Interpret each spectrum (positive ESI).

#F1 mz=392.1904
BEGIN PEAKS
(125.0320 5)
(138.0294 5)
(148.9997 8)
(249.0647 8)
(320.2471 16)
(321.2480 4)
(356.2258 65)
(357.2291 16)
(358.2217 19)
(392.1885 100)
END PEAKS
Low-mass fragments fit 138.0294 C5H4N3O2+. Elutes at 178 s.

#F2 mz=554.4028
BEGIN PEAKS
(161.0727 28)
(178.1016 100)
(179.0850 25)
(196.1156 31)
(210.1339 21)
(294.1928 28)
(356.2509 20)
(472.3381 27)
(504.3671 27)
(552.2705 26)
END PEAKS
Unknown. Elutes at 217 s.

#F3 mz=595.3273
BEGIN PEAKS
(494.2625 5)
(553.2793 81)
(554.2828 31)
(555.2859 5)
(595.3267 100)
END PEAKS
Precursor loses C3H6 to 553.2793. Formula candidates: C33H48NaO8+ 0.11. Elutes at 251 s.

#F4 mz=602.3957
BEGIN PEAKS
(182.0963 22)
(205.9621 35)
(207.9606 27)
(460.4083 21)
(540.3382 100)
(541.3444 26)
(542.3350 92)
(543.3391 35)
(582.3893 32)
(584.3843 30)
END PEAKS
Precursor loses H2O to 584.3843, HF to 582.3893. Elutes at 369 s.

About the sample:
Organism or sample type: Moorena bouillonii
MS platform: impact HD
Setting: Guam
Latitude and longitude as deposited: 13.45 N, 144.66 E
Material: cyanobacterial biomass
Shrimp association: shrimp
Extract: dichloromethane-methanol (2:1)
Title: Moorena bouillonii extracts
